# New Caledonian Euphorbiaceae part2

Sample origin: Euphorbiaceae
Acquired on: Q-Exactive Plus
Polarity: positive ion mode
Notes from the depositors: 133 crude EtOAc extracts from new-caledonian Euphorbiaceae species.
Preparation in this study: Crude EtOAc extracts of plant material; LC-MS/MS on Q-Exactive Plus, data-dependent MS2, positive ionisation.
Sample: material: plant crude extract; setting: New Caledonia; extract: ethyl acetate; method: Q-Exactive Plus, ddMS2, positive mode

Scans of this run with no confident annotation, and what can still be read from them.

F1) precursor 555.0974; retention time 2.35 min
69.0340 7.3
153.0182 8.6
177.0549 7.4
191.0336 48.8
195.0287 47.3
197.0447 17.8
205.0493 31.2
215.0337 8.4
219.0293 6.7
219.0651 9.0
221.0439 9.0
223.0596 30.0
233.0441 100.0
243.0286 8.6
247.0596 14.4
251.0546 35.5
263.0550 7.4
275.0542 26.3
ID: By mass alone: 153.0182 C7H5O4+, 69.0340 C4H5O+. Formula: undetermined. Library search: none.

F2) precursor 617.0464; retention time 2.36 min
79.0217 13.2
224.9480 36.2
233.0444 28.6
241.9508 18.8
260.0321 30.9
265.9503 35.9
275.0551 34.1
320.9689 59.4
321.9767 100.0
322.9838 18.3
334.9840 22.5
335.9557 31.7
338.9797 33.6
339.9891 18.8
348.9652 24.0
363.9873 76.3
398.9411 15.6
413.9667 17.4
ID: Reads as inorganic or metal-containing ion. (p = 0.65)

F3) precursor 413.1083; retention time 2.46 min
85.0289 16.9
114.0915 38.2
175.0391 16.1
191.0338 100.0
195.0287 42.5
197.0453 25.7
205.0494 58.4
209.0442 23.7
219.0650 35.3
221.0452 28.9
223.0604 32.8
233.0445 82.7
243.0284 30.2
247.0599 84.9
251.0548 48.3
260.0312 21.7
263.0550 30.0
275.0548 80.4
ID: By mass alone: 114.0915 C6H12NO+, 85.0289 C4H5O2+. Formula: undetermined. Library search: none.

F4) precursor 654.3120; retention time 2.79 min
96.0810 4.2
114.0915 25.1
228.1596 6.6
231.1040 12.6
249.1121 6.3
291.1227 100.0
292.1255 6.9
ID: By mass alone: 114.0915 C6H12NO+. Formula: undetermined. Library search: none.

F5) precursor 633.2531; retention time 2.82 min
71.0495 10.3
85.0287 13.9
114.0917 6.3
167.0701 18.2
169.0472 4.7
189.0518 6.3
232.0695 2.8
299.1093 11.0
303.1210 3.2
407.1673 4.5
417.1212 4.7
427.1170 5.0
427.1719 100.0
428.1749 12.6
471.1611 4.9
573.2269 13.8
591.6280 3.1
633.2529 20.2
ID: By mass alone: 114.0917 C6H12NO+, 85.0287 C4H5O2+, 71.0495 C4H7O+. Formula: undetermined. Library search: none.

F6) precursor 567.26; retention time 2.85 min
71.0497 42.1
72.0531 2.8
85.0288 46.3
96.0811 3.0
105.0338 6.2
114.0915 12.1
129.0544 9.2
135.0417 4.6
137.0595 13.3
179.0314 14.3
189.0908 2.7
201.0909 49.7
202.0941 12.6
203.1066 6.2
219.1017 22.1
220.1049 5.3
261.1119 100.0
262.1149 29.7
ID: By mass alone: 129.0544 C6H9O3+, 114.0915 C6H12NO+, 85.0288 C4H5O2+, 71.0497 C4H7O+. Formula: undetermined. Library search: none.

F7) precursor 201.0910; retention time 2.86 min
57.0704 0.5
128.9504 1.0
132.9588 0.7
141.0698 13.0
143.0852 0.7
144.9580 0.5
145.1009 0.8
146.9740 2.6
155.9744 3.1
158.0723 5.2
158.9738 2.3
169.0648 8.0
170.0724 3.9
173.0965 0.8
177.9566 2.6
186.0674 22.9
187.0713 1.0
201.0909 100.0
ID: By mass alone: 141.0698 C11H9+. Formula: undetermined. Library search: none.

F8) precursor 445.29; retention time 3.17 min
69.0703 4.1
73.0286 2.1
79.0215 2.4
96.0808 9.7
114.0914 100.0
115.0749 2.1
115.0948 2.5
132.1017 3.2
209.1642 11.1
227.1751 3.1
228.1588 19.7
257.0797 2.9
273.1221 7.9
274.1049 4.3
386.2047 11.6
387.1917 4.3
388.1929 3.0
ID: By mass alone: 114.0914 C6H12NO+, 96.0808 C6H10N+. Formula: undetermined. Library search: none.

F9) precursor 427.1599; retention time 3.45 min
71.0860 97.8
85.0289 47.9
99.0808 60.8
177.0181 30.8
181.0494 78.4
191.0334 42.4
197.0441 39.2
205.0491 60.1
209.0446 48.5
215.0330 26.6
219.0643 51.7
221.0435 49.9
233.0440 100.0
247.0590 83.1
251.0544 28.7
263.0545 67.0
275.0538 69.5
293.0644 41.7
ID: By mass alone: 99.0808 C6H11O+, 85.0289 C4H5O2+, 71.0860 C5H11+. Formula: undetermined. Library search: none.

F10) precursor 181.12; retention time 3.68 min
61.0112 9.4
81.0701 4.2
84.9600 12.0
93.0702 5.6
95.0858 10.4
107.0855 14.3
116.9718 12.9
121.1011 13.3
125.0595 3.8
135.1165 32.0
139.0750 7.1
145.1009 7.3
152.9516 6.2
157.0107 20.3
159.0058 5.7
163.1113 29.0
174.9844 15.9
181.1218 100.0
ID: By mass alone: 107.0855 C8H11+. Formula: undetermined. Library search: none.

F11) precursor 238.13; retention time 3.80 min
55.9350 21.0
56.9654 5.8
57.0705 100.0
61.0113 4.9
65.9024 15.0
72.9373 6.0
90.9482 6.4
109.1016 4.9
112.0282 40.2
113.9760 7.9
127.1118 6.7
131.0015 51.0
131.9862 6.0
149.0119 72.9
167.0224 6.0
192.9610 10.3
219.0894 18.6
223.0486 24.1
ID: By mass alone: 127.1118 C8H15O+, 57.0705 C4H9+. Formula: undetermined. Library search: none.

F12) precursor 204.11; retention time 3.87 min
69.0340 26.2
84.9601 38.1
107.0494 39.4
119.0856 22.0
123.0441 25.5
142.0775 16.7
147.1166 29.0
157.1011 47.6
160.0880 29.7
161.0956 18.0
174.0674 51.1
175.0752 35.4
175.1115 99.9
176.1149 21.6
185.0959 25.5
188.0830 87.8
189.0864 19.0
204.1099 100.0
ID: Composition C13H15O2+; not identified further. What was isolated is the M+1 isotope of that ion. (p = 0.97)

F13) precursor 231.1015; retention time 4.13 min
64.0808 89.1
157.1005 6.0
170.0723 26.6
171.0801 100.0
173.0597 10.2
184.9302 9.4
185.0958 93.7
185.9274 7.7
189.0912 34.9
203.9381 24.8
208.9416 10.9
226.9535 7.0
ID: Formula: undetermined. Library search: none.

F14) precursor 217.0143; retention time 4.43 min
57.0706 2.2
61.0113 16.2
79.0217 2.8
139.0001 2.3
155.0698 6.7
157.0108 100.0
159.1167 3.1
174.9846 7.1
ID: Formula: undetermined. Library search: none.

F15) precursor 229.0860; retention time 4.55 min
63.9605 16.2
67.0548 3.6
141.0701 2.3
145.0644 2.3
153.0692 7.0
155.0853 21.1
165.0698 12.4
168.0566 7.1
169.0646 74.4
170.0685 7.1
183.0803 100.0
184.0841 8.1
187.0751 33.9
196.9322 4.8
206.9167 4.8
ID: Formula: undetermined. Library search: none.
